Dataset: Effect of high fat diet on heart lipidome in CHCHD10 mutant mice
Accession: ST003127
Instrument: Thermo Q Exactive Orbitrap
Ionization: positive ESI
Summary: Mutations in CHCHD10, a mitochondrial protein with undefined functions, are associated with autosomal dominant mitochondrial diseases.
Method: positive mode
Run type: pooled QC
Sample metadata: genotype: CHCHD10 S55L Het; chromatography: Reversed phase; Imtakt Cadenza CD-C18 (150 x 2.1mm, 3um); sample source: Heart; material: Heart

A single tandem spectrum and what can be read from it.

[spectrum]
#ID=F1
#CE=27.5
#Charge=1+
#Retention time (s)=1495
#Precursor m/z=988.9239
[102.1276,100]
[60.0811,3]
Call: Tentative composition C63H122NO6+. Likely class: Glycerolipids.
